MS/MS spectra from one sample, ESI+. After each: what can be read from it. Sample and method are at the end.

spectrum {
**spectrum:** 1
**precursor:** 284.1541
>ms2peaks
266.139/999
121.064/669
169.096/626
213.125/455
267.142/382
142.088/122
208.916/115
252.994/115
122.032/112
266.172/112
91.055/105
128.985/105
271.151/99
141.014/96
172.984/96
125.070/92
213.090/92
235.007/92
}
Low-mass fragments fit 91.055 C7H7+. No formula scored well. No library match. Elutes at 36 s.

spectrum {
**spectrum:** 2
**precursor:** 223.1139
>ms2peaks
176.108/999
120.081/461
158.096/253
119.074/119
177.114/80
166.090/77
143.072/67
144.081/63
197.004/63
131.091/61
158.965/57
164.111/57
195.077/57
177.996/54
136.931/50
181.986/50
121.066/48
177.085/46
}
No formula scored well. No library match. Elutes at 41 s.

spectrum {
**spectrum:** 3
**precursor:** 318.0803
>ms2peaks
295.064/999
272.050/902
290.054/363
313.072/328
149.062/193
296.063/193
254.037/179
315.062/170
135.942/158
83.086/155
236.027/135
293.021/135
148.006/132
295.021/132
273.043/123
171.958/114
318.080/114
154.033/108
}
Low-mass fragments fit 83.086 C6H11+. No formula scored well. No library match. Elutes at 47 s.

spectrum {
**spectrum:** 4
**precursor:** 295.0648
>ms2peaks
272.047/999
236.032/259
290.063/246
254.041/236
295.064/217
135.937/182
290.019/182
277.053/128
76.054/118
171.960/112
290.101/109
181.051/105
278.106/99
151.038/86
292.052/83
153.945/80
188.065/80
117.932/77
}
Precursor loses H2O to 277.053. No formula scored well. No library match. Elutes at 48 s.

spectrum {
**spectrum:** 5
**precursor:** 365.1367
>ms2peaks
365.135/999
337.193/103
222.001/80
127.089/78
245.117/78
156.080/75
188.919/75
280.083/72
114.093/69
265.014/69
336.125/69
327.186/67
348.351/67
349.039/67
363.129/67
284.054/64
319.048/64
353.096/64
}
Tentative composition C20H22NaO5+. Another ion of the same compound would help confirm this. Elutes at 63 s.

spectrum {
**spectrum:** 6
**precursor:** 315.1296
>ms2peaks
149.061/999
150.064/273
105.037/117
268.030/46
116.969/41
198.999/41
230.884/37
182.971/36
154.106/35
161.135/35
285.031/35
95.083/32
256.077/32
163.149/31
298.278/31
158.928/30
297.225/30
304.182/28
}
C15H20N2NaO4+; most likely C15H20N2O4 as [M+Na]+. No structure assigned. Another ion of the same compound would help confirm this. Confidence 0.72. Elutes at 104 s.
Peak formulas, by exact mass: 149.061: C9H9O2+

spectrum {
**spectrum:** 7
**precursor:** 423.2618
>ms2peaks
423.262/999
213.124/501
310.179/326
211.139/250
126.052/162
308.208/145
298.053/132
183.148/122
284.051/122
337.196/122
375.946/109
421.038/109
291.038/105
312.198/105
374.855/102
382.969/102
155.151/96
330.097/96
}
The ion is C21H35N4O5+. A better scan would help confirm this. Elutes at 111 s.

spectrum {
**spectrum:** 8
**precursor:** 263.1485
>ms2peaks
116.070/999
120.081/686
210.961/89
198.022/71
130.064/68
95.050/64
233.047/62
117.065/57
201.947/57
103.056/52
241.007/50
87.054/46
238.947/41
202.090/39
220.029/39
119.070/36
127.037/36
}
Low-mass fragments fit 120.081 C8H10N+, 117.065 C4H9N2O2+, 116.070 C5H10NO2+, 103.056 C8H7+, 95.050 C6H7O+. No formula scored well. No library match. Elutes at 127 s.

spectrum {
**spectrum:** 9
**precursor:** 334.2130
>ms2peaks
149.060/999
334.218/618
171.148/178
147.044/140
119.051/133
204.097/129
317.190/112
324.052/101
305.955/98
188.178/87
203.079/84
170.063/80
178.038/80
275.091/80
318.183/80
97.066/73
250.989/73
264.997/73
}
Ranked ion formulas (unconfirmed): C18H28N3O3+ (score 0.82, explains 43%). Top candidate: [M+H]+ of C18H27N3O3. Assuming C18H28N3O3+: fragments: 318.183 C17H24N3O3+, 171.148 C9H19N2O+, 149.060 C9H9O2+, 147.044 C9H7O2+, 97.066 C6H9O+. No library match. Elutes at 129 s.

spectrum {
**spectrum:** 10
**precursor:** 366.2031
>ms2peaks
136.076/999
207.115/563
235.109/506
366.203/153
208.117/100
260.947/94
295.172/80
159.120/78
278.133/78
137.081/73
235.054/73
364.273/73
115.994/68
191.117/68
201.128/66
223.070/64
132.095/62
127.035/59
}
C18H28N3O5+; most likely C18H27N3O5 as [M+H]+. No structure assigned. Confidence 0.86. Elutes at 138 s.
Peak formulas, by exact mass: 136.076: C8H10NO+ | 191.117: C11H15N2O+ | 201.128: C14H17O+ | 223.070: C10H11N2O4+ | 235.109: C12H15N2O3+ | 366.203: C18H28N3O5+ (precursor)
Candidates for C18H27N3O5 [M+H]+, with the chance of each: Tyr-Ala-Leu, CC(C)CC(NC(=O)C(C)NC(=O)C(N)Cc1ccc(O)cc1)C(=O)O: 0.23 | Ala-Tyr-Leu, CC(C)CC(NC(=O)C(Cc1ccc(O)cc1)NC(=O)C(C)N)C(=O)O: 0.08 | Ala-Tyr-Ile, CCC(C)C(NC(=O)C(Cc1ccc(O)cc1)NC(=O)C(C)N)C(=O)O: 0.06 | Tyr-Ala-Ile, CCC(C)C(NC(=O)C(C)NC(=O)C(N)Cc1ccc(O)cc1)C(=O)O: 0.04 | not listed: 0.59

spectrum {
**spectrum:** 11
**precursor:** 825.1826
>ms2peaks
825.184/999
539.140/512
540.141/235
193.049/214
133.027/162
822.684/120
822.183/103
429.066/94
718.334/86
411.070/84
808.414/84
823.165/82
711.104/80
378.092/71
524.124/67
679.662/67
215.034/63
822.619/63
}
Tentative composition C37H38NaO20+. Confidence 0.55. Elutes at 160 s.
Peak formulas, by exact mass: 193.049: C10H9O4+ | 215.034: C12H7O4+ | 825.184: C37H38NaO20+ (precursor)

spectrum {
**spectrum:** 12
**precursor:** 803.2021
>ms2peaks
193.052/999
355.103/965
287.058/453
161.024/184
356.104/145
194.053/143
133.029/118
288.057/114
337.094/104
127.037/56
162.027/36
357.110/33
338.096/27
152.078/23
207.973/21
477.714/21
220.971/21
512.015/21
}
The ion is C37H39O20+. A better scan would help confirm this. Elutes at 161 s.

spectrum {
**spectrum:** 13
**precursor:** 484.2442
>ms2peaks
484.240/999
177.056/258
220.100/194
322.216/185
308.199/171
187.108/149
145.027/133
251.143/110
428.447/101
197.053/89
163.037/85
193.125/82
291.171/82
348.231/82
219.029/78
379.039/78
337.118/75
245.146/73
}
[M+H]+ of C26H33N3O6; probably Caffeoyl,feruloyl-spermidine, COc1cc(C=CC(=O)NCCCCNCCCNC(=O)C=Cc2ccc(O)c(O)c2)ccc1O or a near isomer. Confidence 0.76. Elutes at 162 s.
Peak formulas, by exact mass: 177.056: C10H9O3+ | 187.108: C8H15N2O3+ | 219.029: C11H7O5+ | 251.143: C18H19O+ | 291.171: C16H23N2O3+ | 322.216: C22H28NO+ | 337.118: C19H17N2O4+ | 484.240: C26H34N3O6+ (precursor)

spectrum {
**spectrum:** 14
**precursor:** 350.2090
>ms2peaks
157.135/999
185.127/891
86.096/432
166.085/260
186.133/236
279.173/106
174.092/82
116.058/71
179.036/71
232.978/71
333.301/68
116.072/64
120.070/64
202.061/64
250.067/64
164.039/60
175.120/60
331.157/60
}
Tentative composition C18H28N3O4+. A better scan would help confirm this. Elutes at 164 s.

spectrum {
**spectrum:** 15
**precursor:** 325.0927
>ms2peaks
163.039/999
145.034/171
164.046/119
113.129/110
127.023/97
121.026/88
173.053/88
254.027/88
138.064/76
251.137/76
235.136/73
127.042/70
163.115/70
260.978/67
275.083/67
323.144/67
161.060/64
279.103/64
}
Tentative composition C15H17O8+. Possibly formed in the source. Confidence 0.67. Elutes at 165 s.
Peak formulas, by exact mass: 127.023: C2H7O6+ | 161.060: C10H9O2+ | 163.039: C9H7O3+

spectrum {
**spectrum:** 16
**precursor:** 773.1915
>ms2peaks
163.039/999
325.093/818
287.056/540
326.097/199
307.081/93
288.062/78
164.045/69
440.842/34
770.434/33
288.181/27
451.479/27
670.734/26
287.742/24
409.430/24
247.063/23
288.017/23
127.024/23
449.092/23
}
Tentatively O=C(C=Cc1ccc(O)c(O)c1)OCC1OC(Oc2c(-c3ccc(O)cc3)oc3cc(OC4OC(CO)C(O)C(O)C4O)cc(O)c3c2=O)C(O)C(O)C1O or a related isomer (C36H36O19, [M+H]+). Likely class: Flavonoids. Confidence 0.52. Elutes at 165 s.
Peak formulas, by exact mass: 163.039: C9H7O3+ | 287.056: C15H11O6+ | 307.081: C15H15O7+ | 325.093: C15H17O8+
Candidates for C36H36O19 [M+H]+, with the chance of each: O=C(C=Cc1ccc(O)c(O)c1)OCC1OC(Oc2c(-c3ccc(O)cc3)oc3cc(OC4OC(CO)C(O)C(O)C4O)cc(O)c3c2=O)C(O)C(O)C1O: 0.09 | O=C(C=Cc1ccc(O)c(O)c1)OCC1OC(Oc2cc(O)c3c(=O)c(OC4OC(CO)C(O)C(O)C4O)c(-c4ccc(O)cc4)oc3c2)C(O)C(O)C1O (in silico): 0.03 | not listed: 0.88

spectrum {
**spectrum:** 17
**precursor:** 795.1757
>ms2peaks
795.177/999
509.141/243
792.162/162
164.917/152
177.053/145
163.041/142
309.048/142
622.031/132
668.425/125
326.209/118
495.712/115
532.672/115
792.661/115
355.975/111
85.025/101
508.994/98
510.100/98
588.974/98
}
Tentative composition C36H36NaO19+. Elutes at 165 s.

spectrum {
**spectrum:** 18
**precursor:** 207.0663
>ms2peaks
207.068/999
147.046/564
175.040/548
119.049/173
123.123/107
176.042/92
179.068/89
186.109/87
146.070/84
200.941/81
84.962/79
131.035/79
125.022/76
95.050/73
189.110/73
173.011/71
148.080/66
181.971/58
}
Precursor loses CH4O to 175.040, C2H4O2 to 147.046. No formula scored well. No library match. Elutes at 168 s.

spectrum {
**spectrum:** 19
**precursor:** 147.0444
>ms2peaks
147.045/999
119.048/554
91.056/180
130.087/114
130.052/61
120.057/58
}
Tentative composition C9H7O2+. A better scan would help confirm this. Confidence 0.76. Elutes at 169 s.
Peak formulas, by exact mass: 119.048: C8H7O+ (CO lost) | 147.045: C9H7O2+ (precursor)

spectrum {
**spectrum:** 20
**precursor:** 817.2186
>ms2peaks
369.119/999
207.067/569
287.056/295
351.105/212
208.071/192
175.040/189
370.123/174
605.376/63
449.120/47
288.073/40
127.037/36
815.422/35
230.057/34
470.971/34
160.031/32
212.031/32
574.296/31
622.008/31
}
Tentatively COc1cc(C=CC(=O)OC2C(OC3C(CO)OC(Oc4c(-c5ccc(O)cc5)oc5cc(O)cc(O)c5c4=O)C(O)C3O)OC(CO)C(O)C2O)cc(OC)c1O or a related isomer (C38H40O20, [M+H]+). Likely class: Flavonoids. Confidence 0.52. Elutes at 170 s.
Peak formulas, by exact mass: 175.040: C10H7O3+ | 207.067: C11H11O4+ | 287.056: C15H11O6+ | 351.105: C17H19O8+ | 369.119: C17H21O9+
Candidates for C38H40O20 [M+H]+, with the chance of each: COc1cc(C=CC(=O)OC2C(OC3C(Oc4c(-c5ccc(O)cc5)oc5cc(O)cc(O)c5c4=O)OC(CO)C(O)C3O)OC(CO)C(O)C2O)cc(OC)c1O: 0.24 | COc1cc(C=CC(=O)OCC2OC(Oc3c(-c4ccc(O)cc4)oc4cc(OC5OC(CO)C(O)C(O)C5O)cc(O)c4c3=O)C(O)C(O)C2O)cc(OC)c1O: 0.11 | COc1cc(C=CC(=O)OC2C(Oc3c(-c4ccc(OC5OC(CO)C(O)C(O)C5O)cc4)oc4cc(O)cc(O)c4c3=O)OC(CO)C(O)C2O)cc(OC)c1O: 0.06 | COc1cc(C=CC(=O)OC2C(OC3C(CO)OC(Oc4c(-c5ccc(O)cc5)oc5cc(O)cc(O)c5c4=O)C(O)C3O)OC(CO)C(O)C2O)cc(OC)c1O: 0.05 | not listed: 0.54

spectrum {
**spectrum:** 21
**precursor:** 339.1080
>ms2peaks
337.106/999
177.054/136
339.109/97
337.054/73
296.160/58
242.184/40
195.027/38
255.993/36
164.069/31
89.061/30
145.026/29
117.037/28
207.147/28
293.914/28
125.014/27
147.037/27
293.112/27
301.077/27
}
Tentative composition C16H19O8+. This spectrum alone may not be enough to confirm it. Some main peaks are unassigned, so the spectrum may be mixed. Elutes at 175 s.

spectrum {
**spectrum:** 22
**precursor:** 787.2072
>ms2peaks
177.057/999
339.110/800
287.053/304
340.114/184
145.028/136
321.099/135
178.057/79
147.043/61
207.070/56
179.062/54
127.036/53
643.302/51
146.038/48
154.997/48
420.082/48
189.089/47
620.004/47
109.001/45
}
The ion is C37H39O19+. Confidence 0.99. Elutes at 175 s.
Peak formulas, by exact mass: 145.028: C9H5O2+ | 147.043: C9H7O2+ | 287.053: C15H11O6+ | 321.099: C16H17O7+ | 339.110: C16H19O8+

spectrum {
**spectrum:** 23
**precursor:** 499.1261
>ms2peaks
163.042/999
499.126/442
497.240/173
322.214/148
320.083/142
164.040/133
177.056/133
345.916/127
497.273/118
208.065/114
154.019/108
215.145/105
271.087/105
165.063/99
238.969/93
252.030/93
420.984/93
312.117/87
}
The ion is C25H23O11+. A better scan would help confirm this. Some main peaks are unassigned, so the spectrum may be mixed. Elutes at 178 s.

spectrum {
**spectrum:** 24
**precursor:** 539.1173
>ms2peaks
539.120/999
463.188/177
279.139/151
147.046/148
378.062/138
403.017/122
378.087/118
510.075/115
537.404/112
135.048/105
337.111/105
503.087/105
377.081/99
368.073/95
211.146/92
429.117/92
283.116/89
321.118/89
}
The ion is C25H24NaO12+. A better scan would help confirm this. Elutes at 178 s.

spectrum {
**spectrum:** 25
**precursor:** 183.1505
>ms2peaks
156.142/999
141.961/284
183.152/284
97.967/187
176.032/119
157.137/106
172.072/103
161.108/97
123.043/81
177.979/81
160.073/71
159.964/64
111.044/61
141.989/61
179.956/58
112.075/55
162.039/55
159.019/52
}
The ion is C10H19N2O+. A better scan would help confirm this. Some main peaks are unassigned, so the spectrum may be mixed. Elutes at 180 s.

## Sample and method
Source: Homo sapiens
Mass spectrometer: impact
Study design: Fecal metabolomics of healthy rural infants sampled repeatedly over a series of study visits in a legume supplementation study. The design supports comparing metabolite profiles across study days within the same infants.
This injection: material: feces; time: day 24; clinical group: healthy; extract: ethanol-water (9:1); method: C18 reverse phase, ESI positive, Maxis Impact HD
Project: Malawi Legume Study
Tags: Stool, metabolomics
MassIVE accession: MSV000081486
